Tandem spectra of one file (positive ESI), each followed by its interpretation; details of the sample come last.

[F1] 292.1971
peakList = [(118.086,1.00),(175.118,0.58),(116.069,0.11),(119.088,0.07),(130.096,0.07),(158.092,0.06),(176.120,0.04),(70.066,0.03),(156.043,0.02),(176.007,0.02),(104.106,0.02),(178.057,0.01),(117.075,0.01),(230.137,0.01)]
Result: Tentative formulas, best first: C11H26N5O4+ (score 0.20, explains 79%). Low-mass fragments fit 130.096 C5H12N3O+, 118.086 C5H12NO2+, 116.069 C5H10NO2+. Eluted at 14 s.

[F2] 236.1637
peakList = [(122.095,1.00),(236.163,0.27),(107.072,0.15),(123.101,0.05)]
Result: Likely formula C14H21NO2 ([M+H]+, ion C14H22NO2+). Eluted at 207 s.
Peaks:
  m/z 107.072 C7H9N+•
  m/z 122.095 C8H12N+
  m/z 236.163 precursor

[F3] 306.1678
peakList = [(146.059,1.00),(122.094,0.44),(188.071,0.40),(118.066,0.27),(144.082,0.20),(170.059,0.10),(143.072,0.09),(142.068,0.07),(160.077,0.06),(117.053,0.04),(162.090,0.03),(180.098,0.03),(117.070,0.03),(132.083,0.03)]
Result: Best ion formula, uncertain: C15H25NNaO4+. Eluted at 231 s.
Peaks:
  m/z 118.066 C8H8N+
  m/z 122.094 C6H13NNa+
  m/z 146.059 C9H8NO+
Ranked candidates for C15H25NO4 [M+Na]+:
  Amabiline, CC(C)C(O)(C(=O)OCC1=CCN2CCCC12)C(C)O, p=0.32
  something else, p=0.68

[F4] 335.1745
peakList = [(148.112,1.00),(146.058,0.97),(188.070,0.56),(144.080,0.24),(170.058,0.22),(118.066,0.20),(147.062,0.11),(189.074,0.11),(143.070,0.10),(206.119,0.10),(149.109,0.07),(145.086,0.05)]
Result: Low-mass fragments fit 148.112 C10H14N+, 144.080 C10H10N+, 143.070 C7H11O3+. Eluted at 265 s.

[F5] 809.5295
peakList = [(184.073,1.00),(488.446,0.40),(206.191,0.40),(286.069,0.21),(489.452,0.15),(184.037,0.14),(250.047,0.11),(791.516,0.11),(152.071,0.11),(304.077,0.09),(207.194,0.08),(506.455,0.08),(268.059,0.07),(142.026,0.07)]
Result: Precursor loses H2O to 791.516. Low-mass fragments fit 152.071 C8H10NO2+. Eluted at 524 s.

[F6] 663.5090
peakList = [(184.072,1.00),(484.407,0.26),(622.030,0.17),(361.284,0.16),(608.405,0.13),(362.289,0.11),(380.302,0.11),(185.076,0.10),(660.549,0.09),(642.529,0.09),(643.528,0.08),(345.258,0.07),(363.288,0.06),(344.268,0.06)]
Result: Tentative formulas, best first: C35H72N2O7P+ (score 0.13, explains 65%). Eluted at 526 s.

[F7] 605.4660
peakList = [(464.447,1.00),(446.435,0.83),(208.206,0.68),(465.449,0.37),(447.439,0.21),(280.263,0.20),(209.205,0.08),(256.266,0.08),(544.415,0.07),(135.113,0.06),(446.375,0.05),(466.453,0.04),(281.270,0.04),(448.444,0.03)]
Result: A weak lead: PE-Cer 30:1;O2, C32H65N2O6P, [M+H]+. Eluted at 530 s.
Peaks:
  m/z 135.113 C5H15N2O2+
  m/z 208.206 C14H26N+
  m/z 280.263 C18H34NO+
  m/z 446.375 C25H53NO3P+
  m/z 446.435 C30H56NO+
  m/z 464.447 C30H58NO2+

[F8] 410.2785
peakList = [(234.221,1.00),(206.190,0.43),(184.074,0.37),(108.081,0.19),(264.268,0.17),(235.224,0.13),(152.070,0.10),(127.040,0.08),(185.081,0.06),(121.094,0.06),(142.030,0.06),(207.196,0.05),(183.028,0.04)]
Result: Low-mass fragments fit 152.070 C8H10NO2+, 127.040 C6H7O3+, 108.081 C7H10N+. Eluted at 561 s.

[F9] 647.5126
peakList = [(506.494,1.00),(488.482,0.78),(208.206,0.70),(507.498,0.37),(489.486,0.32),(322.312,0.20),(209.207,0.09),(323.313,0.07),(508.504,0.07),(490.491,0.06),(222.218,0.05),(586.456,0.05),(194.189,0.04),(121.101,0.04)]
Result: A weak lead: PE-Cer 33:1;O2, C35H71N2O6P, [M+H]+. Eluted at 595 s.
Peaks:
  m/z 121.101 C9H13+
  m/z 194.189 C13H24N+
  m/z 208.206 C14H26N+
  m/z 488.482 C33H62NO+
  m/z 506.494 C33H64NO2+
  m/z 586.456 C33H65NO5P+

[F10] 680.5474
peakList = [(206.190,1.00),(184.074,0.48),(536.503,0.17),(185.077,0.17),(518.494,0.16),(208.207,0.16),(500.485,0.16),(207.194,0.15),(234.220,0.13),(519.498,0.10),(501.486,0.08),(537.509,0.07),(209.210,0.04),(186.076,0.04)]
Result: Precursor loses C6H10O5 to 518.494, C6H12O6 to 500.485. Eluted at 615 s.

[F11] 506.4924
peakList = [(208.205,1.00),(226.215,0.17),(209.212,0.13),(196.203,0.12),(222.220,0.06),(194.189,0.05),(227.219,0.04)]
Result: Likely the lipid Cer 33:1;O2 (C33H65NO3, [M+H-H2O]+). Eluted at 664 s.
Peaks:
  m/z 194.189 C13H24N+
  m/z 208.205 C14H26N+
  m/z 222.220 C15H28N+
  m/z 226.215 C14H28NO+

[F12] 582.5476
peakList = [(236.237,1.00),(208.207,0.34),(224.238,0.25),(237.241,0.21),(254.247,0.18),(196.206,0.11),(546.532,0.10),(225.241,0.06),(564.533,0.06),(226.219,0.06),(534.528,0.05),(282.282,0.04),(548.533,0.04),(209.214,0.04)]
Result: Likely formula C36H71NO4 ([M+H]+, ion C36H72NO4+). Eluted at 698 s.
Peaks:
  m/z 196.206 C13H26N+
  m/z 208.207 C14H26N+
  m/z 236.237 C16H30N+
  m/z 254.247 C16H32NO+
  m/z 564.533 C36H70NO3+

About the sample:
Source given for the study: food metagenome
Instrument: maXis
Method: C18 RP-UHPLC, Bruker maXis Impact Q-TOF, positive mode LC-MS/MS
Extract: ethanol
Material: food and beverage
Study: Global Foodomics dataset 3500
